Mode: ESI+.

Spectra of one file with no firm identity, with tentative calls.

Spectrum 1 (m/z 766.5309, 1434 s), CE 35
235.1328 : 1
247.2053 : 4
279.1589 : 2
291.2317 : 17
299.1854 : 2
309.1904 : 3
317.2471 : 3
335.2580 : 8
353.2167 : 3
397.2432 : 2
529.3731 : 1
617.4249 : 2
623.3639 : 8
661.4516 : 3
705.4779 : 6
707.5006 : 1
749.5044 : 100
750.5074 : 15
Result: Ion C39H76NO13+, likely [M+NH4]+ of C39H72O13; structure open.
Peak formulas, by exact mass: 291.2317 C19H31O2+; 335.2580 C21H35O3+; 623.3639 C30H55O13+; 705.4779 C37H69O12+; 749.5044 C39H73O13+
Candidates for C39H72O13 [M+NH4]+, with the chance of each: CCCCCCCCCc1ccc(OCCOCCOCCOCCOCCOCCOCCOCCOCCOCCOCCOCCO)cc1 0.48; CCCCC(CCCC)c1ccc(OCCOCCOCCOCCOCCOCCOCCOCCOCCOCCOCCOCCO)cc1 0.06; CCCCCCC(C)(C)c1ccc(OCCOCCOCCOCCOCCOCCOCCOCCOCCOCCOCCOCCO)cc1 0.04; something else 0.42

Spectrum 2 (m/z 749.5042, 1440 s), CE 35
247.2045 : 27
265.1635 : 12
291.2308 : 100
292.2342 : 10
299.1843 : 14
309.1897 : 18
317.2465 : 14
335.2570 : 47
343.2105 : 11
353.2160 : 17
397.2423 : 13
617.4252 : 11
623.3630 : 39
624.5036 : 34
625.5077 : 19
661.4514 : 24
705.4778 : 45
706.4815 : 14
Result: Ion C39H73O13+, likely [M+H]+ of C39H72O13; structure open.

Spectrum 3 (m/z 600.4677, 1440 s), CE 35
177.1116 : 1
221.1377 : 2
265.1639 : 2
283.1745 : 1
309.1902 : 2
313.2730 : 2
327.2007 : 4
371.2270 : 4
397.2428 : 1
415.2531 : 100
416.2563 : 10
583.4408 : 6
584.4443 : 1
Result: Tentatively Polidocanol, CCCCCCCCCCCCOCCOCCOCCOCCOCCOCCOCCOCCOCCO or a related isomer (C30H62O10, [M+NH4]+). Likely class: Organooxygen compounds.
Peak formulas, by exact mass: 415.2531 C18H39O10+; 583.4408 C30H63O10+
Candidates for C30H62O10 [M+NH4]+, with the chance of each: Polidocanol, CCCCCCCCCCCCOCCOCCOCCOCCOCCOCCOCCOCCOCCO 0.30; CCCCCCCCCCC(C)OCCOCCOCCOCCOCCOCCOCCOCCOCCO (in silico) 0.06; something else 0.64

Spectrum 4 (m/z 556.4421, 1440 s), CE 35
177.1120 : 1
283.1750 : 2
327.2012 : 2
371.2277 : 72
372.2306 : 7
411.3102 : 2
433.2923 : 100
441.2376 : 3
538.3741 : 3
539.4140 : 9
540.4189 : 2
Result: Ion formula probably C28H62NO9+. Some main peaks are unassigned, so the spectrum may be mixed.

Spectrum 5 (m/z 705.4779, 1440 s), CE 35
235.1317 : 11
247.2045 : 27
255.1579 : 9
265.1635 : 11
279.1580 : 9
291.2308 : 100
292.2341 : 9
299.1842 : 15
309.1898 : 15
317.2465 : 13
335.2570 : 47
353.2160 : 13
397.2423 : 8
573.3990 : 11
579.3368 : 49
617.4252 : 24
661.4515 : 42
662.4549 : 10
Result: Ion C37H69O12+, likely [M+H]+ of C37H68O12; structure open.

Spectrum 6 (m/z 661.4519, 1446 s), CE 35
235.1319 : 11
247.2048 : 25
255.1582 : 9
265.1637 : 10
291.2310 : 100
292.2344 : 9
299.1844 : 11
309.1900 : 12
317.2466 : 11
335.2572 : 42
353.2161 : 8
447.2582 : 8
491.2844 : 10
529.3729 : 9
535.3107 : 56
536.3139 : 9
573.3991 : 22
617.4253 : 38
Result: Ion C35H65O11+, likely [M+H]+ of C35H64O11; structure open.
Peak formulas, by exact mass: 235.1319 C14H19O3+; 247.2048 C17H27O+; 255.1582 C14H23O4+; 265.1637 C12H25O6+; 291.2310 C19H31O2+; 299.1844 C16H27O5+; 309.1900 C14H29O7+; 317.2466 C21H33O2+; 335.2572 C21H35O3+; 353.2161 C16H33O8+; 447.2582 C22H39O9+; 491.2844 C24H43O10+; 529.3729 C29H53O8+; 535.3107 C26H47O11+; 573.3991 C31H57O9+; 617.4253 C33H61O10+

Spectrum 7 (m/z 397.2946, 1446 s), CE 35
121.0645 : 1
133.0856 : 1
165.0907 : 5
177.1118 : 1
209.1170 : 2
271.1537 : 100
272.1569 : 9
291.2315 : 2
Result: Tentatively CCCCCCC(C)(C)c1ccc(OCCOCCOCCOCCO)cc1 or a related isomer (C23H40O5, [M+H]+).
Peak formulas, by exact mass: 165.0907 C10H13O2+; 271.1537 C14H23O5+
Candidates for C23H40O5 [M+H]+, with the chance of each: CCCCCCC(C)(C)c1ccc(OCCOCCOCCOCCO)cc1 0.38; CCCC(C)(CC(C)C)c1ccc(OCCOCCOCCOCCO)cc1 0.05; CCC(C)CCC(CC)c1ccc(OCCOCCOCCOCCO)cc1 0.04; something else 0.53

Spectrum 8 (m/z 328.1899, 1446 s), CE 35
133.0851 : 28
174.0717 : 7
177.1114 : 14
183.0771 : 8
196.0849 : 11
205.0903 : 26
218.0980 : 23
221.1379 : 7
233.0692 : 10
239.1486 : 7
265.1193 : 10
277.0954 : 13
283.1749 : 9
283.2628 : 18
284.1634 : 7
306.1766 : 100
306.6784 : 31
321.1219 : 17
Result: Ion formula probably C20H26NO3+. The call may need more than this one scan. Some main peaks are unassigned, so the spectrum may be mixed.

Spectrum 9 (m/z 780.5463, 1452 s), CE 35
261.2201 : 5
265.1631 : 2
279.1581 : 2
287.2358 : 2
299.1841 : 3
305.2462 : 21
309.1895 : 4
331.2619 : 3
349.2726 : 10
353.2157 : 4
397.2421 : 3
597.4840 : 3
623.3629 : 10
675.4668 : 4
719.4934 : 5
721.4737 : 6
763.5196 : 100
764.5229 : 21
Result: Ion C40H78NO13+, likely [M+NH4]+ of C40H74O13; structure open.
Peak formulas, by exact mass: 623.3629 C30H55O13+; 719.4934 C38H71O12+; 721.4737 C37H69O13+; 763.5196 C40H75O13+
Candidates for C40H74O13 [M+NH4]+, with the chance of each: CCCCCCCCCCc1ccc(OCCOCCOCCOCCOCCOCCOCCOCCOCCOCCOCCOCCO)cc1 (in silico) 0.14; CCCCCCCCCc1cc(C)ccc1OCCOCCOCCOCCOCCOCCOCCOCCOCCOCCOCCOCCO 0.04; something else 0.82

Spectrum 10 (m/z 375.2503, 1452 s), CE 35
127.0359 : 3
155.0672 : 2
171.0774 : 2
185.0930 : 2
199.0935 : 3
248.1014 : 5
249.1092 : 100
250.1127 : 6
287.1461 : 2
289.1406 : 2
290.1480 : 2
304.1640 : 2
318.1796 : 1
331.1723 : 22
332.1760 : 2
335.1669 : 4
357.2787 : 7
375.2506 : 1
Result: Tentatively CCCCCCC(C)(C)c1ccc(OCCOCCOCCO)cc1 or a related isomer (C21H36O4, [M+Na]+). Another ion of the same compound would help confirm this.
Peak formulas, by exact mass: 249.1092 C12H18NaO4+; 375.2506 C21H36NaO4+ precursor

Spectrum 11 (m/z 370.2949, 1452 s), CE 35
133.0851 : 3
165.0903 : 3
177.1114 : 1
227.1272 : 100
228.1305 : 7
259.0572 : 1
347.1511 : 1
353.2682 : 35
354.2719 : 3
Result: Tentatively CCCCCCC(C)(C)c1ccc(OCCOCCOCCO)cc1 or a related isomer (C21H36O4, [M+NH4]+).
Peak formulas, by exact mass: 227.1272 C12H19O4+; 353.2682 C21H37O4+
Candidates for C21H36O4 [M+NH4]+, with the chance of each: CCCCCCC(C)(C)c1ccc(OCCOCCOCCO)cc1 0.43; 2-[2-[2-(4-nonylphenoxy)ethoxy]ethoxy]ethanol, CCCCCCCCCc1ccc(OCCOCCOCCO)cc1 0.03; something else 0.54

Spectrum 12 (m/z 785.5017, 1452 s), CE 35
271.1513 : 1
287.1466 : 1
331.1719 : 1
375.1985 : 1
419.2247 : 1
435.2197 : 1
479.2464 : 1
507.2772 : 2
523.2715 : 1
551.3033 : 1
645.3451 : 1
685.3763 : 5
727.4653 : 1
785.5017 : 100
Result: Ion C40H74NaO13+, likely [M+Na]+ of C40H74O13; structure open. Another ion of the same compound would help confirm this.
Peak formulas, by exact mass: 271.1513 C12H24NaO5+; 287.1466 C12H24NaO6+; 331.1719 C14H28NaO7+; 375.1985 C16H32NaO8+; 419.2247 C18H36NaO9+; 435.2197 C18H36NaO10+; 479.2464 C20H40NaO11+; 507.2772 C22H44NaO11+; 523.2715 C22H44NaO12+; 551.3033 C24H48NaO12+; 645.3451 C30H54NaO13+; 685.3763 C33H58NaO13+; 785.5017 C40H74NaO13+ precursor

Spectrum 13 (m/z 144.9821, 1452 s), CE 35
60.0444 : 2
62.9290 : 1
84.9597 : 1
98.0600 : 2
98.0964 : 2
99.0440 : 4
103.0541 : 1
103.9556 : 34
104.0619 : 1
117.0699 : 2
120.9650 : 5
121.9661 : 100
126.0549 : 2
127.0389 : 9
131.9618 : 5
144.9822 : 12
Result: Likely chromium adduct ion: CrC2H7NO3+.

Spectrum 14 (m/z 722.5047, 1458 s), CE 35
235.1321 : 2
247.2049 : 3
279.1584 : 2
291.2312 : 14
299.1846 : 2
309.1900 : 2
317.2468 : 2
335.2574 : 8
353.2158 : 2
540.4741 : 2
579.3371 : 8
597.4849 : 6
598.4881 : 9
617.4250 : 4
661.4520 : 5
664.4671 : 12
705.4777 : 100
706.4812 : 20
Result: Ion C37H72NO12+, likely [M+NH4]+ of C37H68O12; structure open.
Peak formulas, by exact mass: 291.2312 C19H31O2+; 335.2574 C21H35O3+; 579.3371 C28H51O12+; 661.4520 C35H65O11+; 705.4777 C37H69O12+
Candidates for C37H68O12 [M+NH4]+, with the chance of each: CCCCCCCCCc1ccc(OCCOCCOCCOCCOCCOCCOCCOCCOCCOCCOCCO)cc1 0.49; CCCCCCC(C)(C)c1ccc(OCCOCCOCCOCCOCCOCCOCCOCCOCCOCCOCCO)cc1 0.05; CCC(C)CCC(CC)c1ccc(OCCOCCOCCOCCOCCOCCOCCOCCOCCOCCOCCO)cc1 0.04; something else 0.42

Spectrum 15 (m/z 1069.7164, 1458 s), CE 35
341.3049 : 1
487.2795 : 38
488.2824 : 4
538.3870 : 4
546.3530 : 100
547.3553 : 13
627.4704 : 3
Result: The ion is C52H108N2NaO14P2+. Some main peaks are unassigned, so the spectrum may be mixed.
